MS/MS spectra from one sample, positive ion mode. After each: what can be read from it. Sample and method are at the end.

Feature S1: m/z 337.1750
96.080:3 124.075:24[C7H10NO+] 125.086:4 136.076:42[C8H10NO+] 137.077:5 164.070:100[C9H10NO2+] 165.075:12 182.081:21[C9H12NO3+] 183.088:3 210.111:3
Best ion formula, uncertain: C17H25N2O5+. (p = 0.54). Retention 4.2 min.

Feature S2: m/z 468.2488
170.092:6[C7H12N3O2+] 241.130:6 285.160:24[C17H21N2O2+] 286.163:6 343.165:24[C19H23N2O4+] 344.172:100[C19H24N2O4+•] 345.176:24 465.271:8 466.276:4 468.249:10[C26H34N3O5+ precursor]
Best ion formula, uncertain: C26H34N3O5+. A better scan would help confirm this. (p = 0.72). Retention 4.3 min.

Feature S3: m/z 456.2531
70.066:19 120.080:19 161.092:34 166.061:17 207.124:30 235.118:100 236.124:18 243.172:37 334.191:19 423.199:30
Low-mass fragments fit 120.080 C8H10N+. Retention 4.3 min.

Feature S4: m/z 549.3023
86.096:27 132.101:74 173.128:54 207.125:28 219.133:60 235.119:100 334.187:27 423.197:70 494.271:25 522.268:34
Low-mass fragments fit 173.128 C8H17N2O2+, 132.101 C6H14NO2+, 86.096 C5H12N+. Retention 4.4 min.

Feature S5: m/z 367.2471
105.070:31[C8H9+] 147.117:36[C11H15+] 157.101:33[C12H13+] 159.117:37[C12H15+] 161.095:30[C11H13O+] 175.113:56 253.195:100[C19H25+] 271.204:75 289.215:30[C19H29O2+] 295.204:39[C21H27O+]
[M+H]+ of C21H34O5; best candidate, uncertain: Cortolone, CC12CCC(O)CC1CCC1C2C(=O)CC2(C)C1CCC2(O)C(O)CO. Likely class: Steroids and steroid derivatives. (p = 0.52). Retention 4.4 min.
Possible structures for C21H34O5 [M+H]+ (probability): Cortolone, CC12CCC(O)CC1CCC1C2C(=O)CC2(C)C1CCC2(O)C(O)CO, p=52%; something else, p=48%

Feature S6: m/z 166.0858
84.960:28 91.056:7 103.054:100[C8H7+] 104.057:5 120.080:81[C8H10N+] 124.086:6
[M+H]+ of C9H11NO2; probably Phenylalanine, NC(Cc1ccccc1)C(=O)O or a near isomer. Likely class: Carboxylic acids and derivatives. (p = 0.72). Retention 4.4 min.
Possible structures for C9H11NO2 [M+H]+ (probability): Phenylalanine, NC(Cc1ccccc1)C(=O)O, p=46%; something else, p=54%

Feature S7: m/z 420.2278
165.091:6[C10H13O2+] 166.085:3 235.124:8 236.129:3 249.139:4 294.136:41[C18H18N2O2+•] 295.143:100[C18H19N2O2+] 296.147:17 297.157:4 298.167:3
Best ion formula, uncertain: C25H30N3O3+. (p = 0.71). Retention 4.5 min.

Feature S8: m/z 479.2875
126.101:11[C6H12N3+] 170.092:60[C7H12N3O2+] 180.111:13 197.139:22[C9H17N4O+] 224.104:12 241.128:79 242.131:11 359.158:21 461.276:15[C24H37N4O5+] 479.286:100[C24H39N4O6+ precursor]
Best ion formula, uncertain: C24H39N4O6+. (p = 0.67). Retention 4.5 min.

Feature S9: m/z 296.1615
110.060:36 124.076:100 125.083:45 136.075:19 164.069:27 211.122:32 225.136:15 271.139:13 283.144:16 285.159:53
Low-mass fragments fit 124.076 C7H10NO+, 110.060 C6H8NO+. Retention 4.5 min.

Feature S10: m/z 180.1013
91.053:4 92.048:3 106.065:23[C7H8N+] 107.072:8 120.080:100[C8H10N+] 121.087:83[C8H11N+•] 122.091:7 138.090:3 162.091:9[C10H12NO+] 180.101:31[C10H14NO2+ precursor]
Best ion formula, uncertain: C10H14NO2+. The call may need more than this one scan. (p = 0.74). Retention 4.7 min.

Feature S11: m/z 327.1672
144.082:19 147.064:14 161.097:10[C11H13O+] 175.000:7 186.091:7[C12H12NO+] 202.083:100[C10H13NNaO2+] 203.088:14 204.100:35[C12H14NO2+] 205.108:9 327.167:74[C17H24N2NaO3+ precursor]
Best ion formula, uncertain: C17H24N2NaO3+. (p = 0.54). Retention 4.7 min.

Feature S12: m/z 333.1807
161.095:53[C11H13O+] 175.110:40[C12H15O+] 243.148:65[C15H19N2O+] 245.128:69[C14H17N2O2+] 253.194:91 257.163:86[C16H21N2O+] 271.205:100 302.164:49 313.215:34 331.227:89
Likely formula C18H24N2O4 ([M+H]+, ion C18H25N2O4+). A better scan would help confirm this. (p = 0.85). Retention 4.7 min.

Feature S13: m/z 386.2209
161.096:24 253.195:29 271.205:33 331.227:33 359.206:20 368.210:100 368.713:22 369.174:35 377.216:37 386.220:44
Precursor loses H2O to 368.210. Retention 4.7 min.

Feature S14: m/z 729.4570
269.190:35[C19H25O+] 281.191:22 287.200:100[C19H27O2+] 299.200:65[C20H27O2+] 311.200:88[C21H27O2+] 312.203:23 329.211:75[C21H29O3+] 331.225:29[C21H31O3+] 347.221:94[C21H31O4+] 348.223:23
Best ion formula, uncertain: C42H65O10+. (p = 0.72). Retention 4.8 min.

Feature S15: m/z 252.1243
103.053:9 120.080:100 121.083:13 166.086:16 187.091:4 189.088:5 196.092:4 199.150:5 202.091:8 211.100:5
Low-mass fragments fit 166.086 C9H12NO2+, 120.080 C8H10N+, 103.053 C8H7+. Retention 4.8 min.

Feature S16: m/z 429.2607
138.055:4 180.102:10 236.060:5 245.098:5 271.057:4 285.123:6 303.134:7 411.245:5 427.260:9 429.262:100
Ion formula C24H38NaO5+; adduct and structure open. A better scan would help confirm this. Retention 4.9 min.

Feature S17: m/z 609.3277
124.075:8[C7H10NO+] 164.071:2 180.102:100[C10H14NO2+] 181.105:12 182.081:4 287.140:2 303.170:46[C17H23N2O3+] 304.172:9 317.149:4 484.244:6
Likely formula C33H44N4O7 ([M+H]+, ion C33H45N4O7+). (p = 0.87). Retention 4.9 min.
Possible structures for C33H44N4O7 [M+H]+ (probability): CCC1=C(C)C(Cc2[nH]c(Cc3[nH]c(CC4NC(=O)C(C)=C4CCO)c(C)c3CCC(=O)O)c(CCC(=O)O)c2C)NC1=O, p=30%; CC=C1C(=O)NC(Cc2[nH]c(Cc3[nH]c(=CC4NC(=O)C(C)C4CC)c(=CO)c3CCC(=O)O)c(CCC(=O)O)c2C)C1C, p=4%; CCC1C(=O)NC(Cc2[nH]c(Cc3[nH]c(C=C4NC(=O)C(C)C4CC)c(C)c3CCC(=O)O)c(CCC(=O)O)c2C)C1=CO, p=4%; something else, p=62%

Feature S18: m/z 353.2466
81.069:55[C6H9+] 124.074:45 145.101:48[C11H13+] 157.101:84[C12H13+] 169.102:34 180.102:100 183.116:38[C14H15+] 197.131:69[C15H17+] 211.148:43[C16H19+] 353.247:70[C24H33O2+ precursor]
Ion formula C24H33O2+; adduct and structure open. (p = 1.00). Retention 4.9 min.

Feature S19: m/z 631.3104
132.043:5 180.103:12 202.083:26[C10H13NNaO2+] 204.063:18[C9H11NNaO3+] 205.069:11 325.151:18[C17H22N2NaO3+] 326.158:4 329.146:100[C16H22N2NaO4+] 330.149:26 631.307:10[C33H44N4NaO7+ precursor]
Best ion formula, uncertain: C33H44N4NaO7+. (p = 0.51). Retention 5.0 min.
Possible structures for C33H44N4O7 [M+Na]+ (probability): CCC1=C(C)C(Cc2[nH]c(Cc3[nH]c(CC4NC(=O)C(C)=C4CCO)c(C)c3CCC(=O)O)c(CCC(=O)O)c2C)NC1=O, p=25%; something else, p=75%

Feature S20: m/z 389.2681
126.022:21 133.101:17[C10H13+] 145.100:24[C11H13+] 147.116:17[C11H15+] 159.116:17[C12H15+] 213.164:23[C16H21+] 337.253:16 353.247:19[C24H33O2+] 355.263:100 356.267:19
Ion formula C24H37O4+; adduct and structure open. Likely class: Steroids and steroid derivatives. (p = 1.00). Retention 5.0 min.

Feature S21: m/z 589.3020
346.191:15[C22H24N3O+] 348.207:23[C22H26N3O+] 392.197:15[C23H26N3O3+] 406.212:19[C24H28N3O3+] 421.236:20 447.214:8[C28H31O5+] 464.218:100 465.224:80 466.230:32 589.301:27[C33H41N4O6+ precursor]
Likely formula C33H40N4O6 ([M+H]+, ion C33H41N4O6+). Likely class: Tetrapyrroles and derivatives. (p = 0.87). Retention 5.0 min.
Possible structures for C33H40N4O6 [M+H]+ (probability): CC=C1C(=CC2=NC(=Cc3[nH]c(CC4NC(=O)C(CC)=C4C)c(C)c3CCC(=O)O)C(CCC(=O)O)=C2C)NC(=O)C1C (in silico), p=13%; something else, p=87%

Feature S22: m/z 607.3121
148.075:30[C9H10NO+] 166.086:100[C9H12NO2+] 167.089:9 180.101:44[C10H14NO2+] 273.159:18[C16H21N2O2+] 287.141:8 291.170:25[C16H23N2O3+] 303.170:18[C17H23N2O3+] 305.149:8[C16H21N2O4+] 482.229:6
Likely formula C33H42N4O7 ([M+H]+, ion C33H43N4O7+). Likely class: Tetrapyrroles and derivatives. (p = 0.72). Retention 5.2 min.

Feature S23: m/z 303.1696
124.075:10[C7H10NO+] 148.075:9[C9H10NO+] 166.086:12[C9H12NO2+] 215.117:22[C13H15N2O+] 228.125:11[C14H16N2O+•] 229.132:10[C14H17N2O+] 230.140:13 243.148:100[C15H19N2O+] 244.153:16 303.170:19[C17H23N2O3+ precursor]
[M+H]+ of C17H22N2O3; a weak lead is CCC1=C(C)C(=O)NC1=Cc1[nH]c(C)c(CCC(=O)O)c1C or something close to it. Likely class: Tetrapyrroles and derivatives. (p = 0.52). Retention 5.2 min.
Possible structures for C17H22N2O3 [M+H]+ (probability): CCC1=C(C)C(=O)NC1=Cc1[nH]c(C)c(CCC(=O)O)c1C, p=10%; CCC1=C(CC)C(=Cc2[nH]cc(CCC(=O)O)c2C)NC1=O, p=4%; CCC1=C(C)C(=O)NC1=Cc1cc(C)c(CCCC(=O)O)[nH]1, p=3%; something else, p=83%

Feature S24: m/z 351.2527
145.100:25[C11H13+] 147.116:35[C11H15+] 161.096:48[C11H13O+] 175.112:56[C12H15O+] 189.127:85[C13H17O+] 215.143:37 241.159:33 253.194:91[C19H25+] 271.205:73[C19H27O+] 297.220:100[C21H29O+]
[M+H]+ of C21H34O4; best candidate, uncertain: Pregnanetriolone, CC(O)C1(O)CCC2C3CCC4CC(O)CCC4(C)C3C(=O)CC21C. Likely class: Steroids and steroid derivatives. (p = 0.51). Retention 5.3 min.
Possible structures for C21H34O4 [M+H]+ (probability): Pregnanetriolone, CC(O)C1(O)CCC2C3CCC4CC(O)CCC4(C)C3C(=O)CC21C, p=51%; CC(O)C1C(O)CC2C3CCC4CC(O)CCC4(C)C3C(=O)CC21C, p=11%; CC(O)C1CCC2C3CCC4CC(O)CC(O)C4(C)C3C(=O)CC12C, p=4%; something else, p=34%

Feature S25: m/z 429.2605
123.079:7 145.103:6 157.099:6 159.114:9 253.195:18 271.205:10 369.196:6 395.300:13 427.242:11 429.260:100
Best ion formula, uncertain: C24H38NaO5+. Retention 5.3 min.

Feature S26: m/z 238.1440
105.070:12[C8H9+] 108.081:7[C7H10N+] 109.065:12[C7H9O+] 109.102:6 136.112:24[C9H14N+] 148.074:8 150.129:6 178.123:100[C11H16NO+] 179.127:6 238.142:7[C13H20NO3+ precursor]
Likely formula C13H19NO3 ([M+H]+, ion C13H20NO3+). A better scan would help confirm this. (p = 0.83). Retention 5.4 min.

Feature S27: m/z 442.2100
130.064:26[C9H8N+] 147.066:11 188.068:35[C9H11NNaO2+] 189.075:14[C9H12NNaO2+•] 202.084:30[C10H13NNaO2+] 313.152:42[C16H22N2NaO3+] 317.125:90[C18H18N2NaO2+] 318.131:19 325.152:21[C17H22N2NaO3+] 442.210:100[C25H29N3NaO3+ precursor]
Likely formula C25H29N3O3 ([M+Na]+, ion C25H29N3NaO3+). (p = 0.77). Retention 5.5 min.

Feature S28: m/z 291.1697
106.066:10 130.064:7[C9H8N+] 166.085:100[C9H12NO2+] 167.090:8 220.100:5 221.107:11[C15H13N2+] 235.123:22 236.130:10 249.142:5 280.122:17
Best ion formula, uncertain: C16H23N2O3+. (p = 0.59). Retention 5.5 min.

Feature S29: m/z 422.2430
130.064:100[C9H8N+] 131.067:11 161.132:4[C12H17+] 166.088:15 168.103:42 169.104:6 180.100:36 181.106:5 295.143:61[C18H19N2O2+] 296.147:7
Likely formula C25H31N3O3 ([M+H]+, ion C25H32N3O3+). A better scan would help confirm this. (p = 0.84). Retention 5.5 min.

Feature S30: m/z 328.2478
93.068:11 95.085:10[C7H11+] 119.085:13[C9H11+] 121.102:19[C9H13+] 133.099:13 147.116:24[C11H15+] 292.226:100[C18H30NO2+] 293.228:18 310.237:89[C18H32NO3+] 311.241:16
Tentatively the lipid NAE 16:2;O2 (C18H33NO4, [M+H]+). (p = 0.65). Retention 5.6 min.

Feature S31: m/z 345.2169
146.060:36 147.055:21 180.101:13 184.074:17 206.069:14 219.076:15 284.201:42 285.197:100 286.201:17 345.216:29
Likely formula C20H28N2O3 ([M+H]+, ion C20H29N2O3+). Retention 5.7 min.

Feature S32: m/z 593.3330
124.075:7[C7H10NO+] 180.101:100[C10H14NO2+] 181.105:12 303.170:53[C17H23N2O3+] 304.173:10 343.165:11[C19H23N2O4+] 344.171:9 468.249:9[C26H34N3O5+] 469.252:3
[M+H]+ of C33H44N4O6; best candidate, uncertain: Urobilinogen, CCC1=C(C)C(Cc2[nH]c(Cc3[nH]c(CC4NC(=O)C(C)=C4CC)c(C)c3CCC(=O)O)c(CCC(=O)O)c2C)NC1=O. (p = 0.65). Retention 5.7 min.
Possible structures for C33H44N4O6 [M+H]+ (probability): Urobilinogen, CCC1=C(C)C(Cc2[nH]c(Cc3[nH]c(CC4NC(=O)C(C)=C4CC)c(C)c3CCC(=O)O)c(CCC(=O)O)c2C)NC1=O, p=65%; CCC1=C(C)C(Cc2[nH]c(Cc3[nH]c(CC4NC(=O)C(CC)=C4C)c(C)c3CCC(=O)O)c(CCC(=O)O)c2C)NC1=O, p=6%; something else, p=29%

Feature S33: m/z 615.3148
180.101:25[C10H14NO2+] 202.083:46[C10H13NNaO2+] 303.170:13[C17H23N2O3+] 313.152:100[C16H22N2NaO3+] 314.155:19 325.152:47[C17H22N2NaO3+] 326.155:9 347.127:8[C22H19O4+] 490.231:8 615.314:32[C33H44N4NaO6+ precursor]
[M+Na]+ of C33H44N4O6; best candidate, uncertain: Urobilinogen, CCC1=C(C)C(Cc2[nH]c(Cc3[nH]c(CC4NC(=O)C(C)=C4CC)c(C)c3CCC(=O)O)c(CCC(=O)O)c2C)NC1=O. Likely class: Tetrapyrroles and derivatives. (p = 0.55). Retention 5.8 min.
Possible structures for C33H44N4O6 [M+Na]+ (probability): Urobilinogen, CCC1=C(C)C(Cc2[nH]c(Cc3[nH]c(CC4NC(=O)C(C)=C4CC)c(C)c3CCC(=O)O)c(CCC(=O)O)c2C)NC1=O, p=55%; CCC1=C(C)C(Cc2[nH]c(Cc3[nH]c(CC4NC(=O)C(CC)=C4C)c(C)c3CCC(=O)O)c(CCC(=O)O)c2C)NC1=O, p=16%; something else, p=29%

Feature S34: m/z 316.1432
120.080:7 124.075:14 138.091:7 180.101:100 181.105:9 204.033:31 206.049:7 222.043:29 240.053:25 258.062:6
Probably not a sample metabolite as such: calcium adduct ion, CaC13H26NO5+. (p = 0.51). Retention 5.8 min.

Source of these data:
Organism or sample type: Acinonyx jubatus
MS platform: maXis
Run details: time: DAY 2; method: C18 positive ESI maXis; material: feces; health: healthy; treatment: diet change to new meat diet
Project: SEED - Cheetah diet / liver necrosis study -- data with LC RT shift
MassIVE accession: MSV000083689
